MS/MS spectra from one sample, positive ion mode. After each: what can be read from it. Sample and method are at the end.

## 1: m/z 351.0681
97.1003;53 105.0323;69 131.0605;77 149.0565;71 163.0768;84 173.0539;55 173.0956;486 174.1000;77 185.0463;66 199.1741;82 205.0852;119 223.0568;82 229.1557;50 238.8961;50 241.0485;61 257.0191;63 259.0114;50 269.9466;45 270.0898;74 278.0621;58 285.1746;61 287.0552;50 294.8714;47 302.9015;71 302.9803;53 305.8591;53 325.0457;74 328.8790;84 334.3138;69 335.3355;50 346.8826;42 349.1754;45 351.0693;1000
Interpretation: Small ions: 131.0605 C8H7N2+, 97.1003 C7H13+. Retention 2.4 min.

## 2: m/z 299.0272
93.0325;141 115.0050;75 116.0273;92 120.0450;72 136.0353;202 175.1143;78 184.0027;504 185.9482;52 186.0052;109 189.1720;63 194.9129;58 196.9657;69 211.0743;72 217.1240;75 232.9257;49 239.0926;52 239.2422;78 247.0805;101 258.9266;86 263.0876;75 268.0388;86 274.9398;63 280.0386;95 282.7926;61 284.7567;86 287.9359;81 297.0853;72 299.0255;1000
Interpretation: Ion formula probably C10H11N4O3S2+. Retention 2.5 min.

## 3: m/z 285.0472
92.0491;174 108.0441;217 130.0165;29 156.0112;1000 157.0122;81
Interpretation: Likely Sulfaethidole, CCc1nnc(NS(=O)(=O)c2ccc(N)cc2)s1 (C10H12N4O2S2, [M+H]+). Likely class: Benzene and substituted derivatives. Retention 2.6 min.
Ranked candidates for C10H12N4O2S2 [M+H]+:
- Sulfaethidole, CCc1nnc(NS(=O)(=O)c2ccc(N)cc2)s1 (0.89)
- other (0.11)
Assigned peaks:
- 92.0491: C6H6N+ from *c1ccc(N)cc1
- 108.0441: C6H6NO+
- 156.0112: C6H6NO2S+ from *S(=O)(=O)c1ccc(N)cc1

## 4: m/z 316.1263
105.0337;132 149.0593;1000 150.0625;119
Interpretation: Likely Diethylene glycol dibenzoate, O=C(OCCOCCOC(=O)c1ccccc1)c1ccccc1 (C18H18O5, [M+H]+). The selected precursor is its M+1 isotope peak. Retention 3.8 min.

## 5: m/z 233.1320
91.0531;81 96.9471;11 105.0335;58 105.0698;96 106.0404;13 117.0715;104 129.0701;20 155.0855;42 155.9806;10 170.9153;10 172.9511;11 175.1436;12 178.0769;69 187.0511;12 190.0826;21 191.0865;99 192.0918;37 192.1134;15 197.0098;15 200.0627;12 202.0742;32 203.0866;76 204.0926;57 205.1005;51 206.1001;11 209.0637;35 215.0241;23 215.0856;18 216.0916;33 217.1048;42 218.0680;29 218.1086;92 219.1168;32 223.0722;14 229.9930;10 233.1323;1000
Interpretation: The ion is C18H17+. This scan alone may not settle the call. Retention 3.9 min.

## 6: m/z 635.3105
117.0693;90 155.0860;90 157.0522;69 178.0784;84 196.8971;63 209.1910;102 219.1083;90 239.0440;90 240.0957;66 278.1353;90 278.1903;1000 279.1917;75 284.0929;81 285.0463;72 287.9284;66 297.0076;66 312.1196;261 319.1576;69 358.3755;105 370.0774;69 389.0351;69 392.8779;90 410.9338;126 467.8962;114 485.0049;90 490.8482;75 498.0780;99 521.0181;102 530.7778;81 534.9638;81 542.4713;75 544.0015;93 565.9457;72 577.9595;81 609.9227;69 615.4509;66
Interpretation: Small ions: 155.0860 C12H11+, 117.0693 C9H9+. Retention 4.0 min.

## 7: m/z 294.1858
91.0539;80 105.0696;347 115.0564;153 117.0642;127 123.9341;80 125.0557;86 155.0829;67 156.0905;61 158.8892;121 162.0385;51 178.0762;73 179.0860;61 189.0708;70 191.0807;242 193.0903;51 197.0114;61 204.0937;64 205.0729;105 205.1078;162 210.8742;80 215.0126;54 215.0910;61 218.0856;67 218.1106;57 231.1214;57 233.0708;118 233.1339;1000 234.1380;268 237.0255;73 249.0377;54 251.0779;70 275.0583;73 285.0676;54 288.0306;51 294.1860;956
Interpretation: Ion formula probably C20H24NO+. Retention 4.0 min.

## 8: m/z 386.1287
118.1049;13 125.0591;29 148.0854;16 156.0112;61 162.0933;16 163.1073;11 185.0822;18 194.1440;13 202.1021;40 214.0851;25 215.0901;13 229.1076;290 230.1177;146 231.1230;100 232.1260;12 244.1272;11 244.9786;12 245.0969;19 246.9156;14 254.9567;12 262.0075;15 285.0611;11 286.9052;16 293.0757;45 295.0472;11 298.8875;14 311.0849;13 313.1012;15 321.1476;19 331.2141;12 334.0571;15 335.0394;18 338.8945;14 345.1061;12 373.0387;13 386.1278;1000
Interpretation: C18H20N5O3S+; most likely C18H19N5O3S as [M+H]+. No structure assigned. Retention 4.6 min.
Ranked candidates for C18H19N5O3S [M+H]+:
- Nc1ccc(S(=O)(=O)Nc2nc3ccccc3nc2N2CCOCC2)cc1 (0.25)
- other (0.75)
Assigned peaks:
- 125.0591: C7H9O2+
- 156.0112: C6H6NO2S+
- 185.0822: C10H9N4+
- 214.0851: C13H12NO2+
- 229.1076: C12H13N4O+
- 230.1177: C14H16NO2+
- 231.1230: C12H15N4O+
- 311.0849: C17H15N2O2S+ loss of CH5N3O
- 313.1012: C17H17N2O2S+ loss of CH3N3O
- 386.1278: C18H20N5O3S+ precursor

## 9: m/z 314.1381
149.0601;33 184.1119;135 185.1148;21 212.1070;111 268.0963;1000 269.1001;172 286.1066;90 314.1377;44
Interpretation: Likely Coumarin 314, CCOC(=O)c1cc2cc3c4c(c2oc1=O)CCCN4CCC3 (C18H19NO4, [M+H]+). Retention 4.8 min.
Ranked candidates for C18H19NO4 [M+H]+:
- Coumarin 314, CCOC(=O)c1cc2cc3c4c(c2oc1=O)CCCN4CCC3 (0.89)
- other (0.11)
Assigned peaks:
- 184.1119: C13H14N+
- 212.1070: C14H14NO+
- 268.0963: C16H14NO3+ loss of C2H6O
- 286.1066: C16H16NO4+ loss of C2H4
- 314.1377: C18H20NO4+ precursor

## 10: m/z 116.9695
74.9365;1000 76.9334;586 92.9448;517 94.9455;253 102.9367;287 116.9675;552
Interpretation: Reads as inorganic or metal-containing ion. Retention 8.1 min.

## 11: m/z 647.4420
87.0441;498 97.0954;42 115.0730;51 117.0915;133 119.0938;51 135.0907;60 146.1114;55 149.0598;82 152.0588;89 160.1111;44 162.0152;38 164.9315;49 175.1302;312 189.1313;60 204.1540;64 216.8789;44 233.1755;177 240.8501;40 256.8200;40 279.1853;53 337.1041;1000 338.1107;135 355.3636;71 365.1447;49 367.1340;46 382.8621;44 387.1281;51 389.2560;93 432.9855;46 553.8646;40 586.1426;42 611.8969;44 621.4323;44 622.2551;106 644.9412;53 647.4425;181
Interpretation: Small ions: 135.0907 C8H11N2+, 117.0915 C6H13O2+, 87.0441 C4H7O2+. Retention 8.3 min.

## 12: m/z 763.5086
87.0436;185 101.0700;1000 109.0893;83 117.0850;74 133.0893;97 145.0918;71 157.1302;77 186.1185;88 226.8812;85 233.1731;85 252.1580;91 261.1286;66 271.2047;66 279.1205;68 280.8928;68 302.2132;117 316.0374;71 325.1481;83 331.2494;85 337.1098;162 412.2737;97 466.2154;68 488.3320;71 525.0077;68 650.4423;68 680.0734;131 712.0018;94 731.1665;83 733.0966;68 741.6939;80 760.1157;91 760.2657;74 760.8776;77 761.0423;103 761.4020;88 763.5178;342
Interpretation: Small ions: 101.0700 C4H9N2O+, 87.0436 C4H7O2+. Retention 10.0 min.

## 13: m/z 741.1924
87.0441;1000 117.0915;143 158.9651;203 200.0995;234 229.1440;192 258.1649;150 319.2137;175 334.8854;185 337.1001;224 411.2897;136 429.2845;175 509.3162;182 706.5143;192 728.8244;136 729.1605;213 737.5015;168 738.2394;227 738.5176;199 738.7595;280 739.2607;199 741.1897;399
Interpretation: Small ions: 117.0915 C6H13O2+, 87.0441 C4H7O2+. Retention 11.0 min.

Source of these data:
MS platform: maXis
Study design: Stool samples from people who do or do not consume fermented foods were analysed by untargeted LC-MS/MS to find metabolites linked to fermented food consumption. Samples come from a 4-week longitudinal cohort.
Run type: pooled QC
Title: Danone fermentation study
Accession: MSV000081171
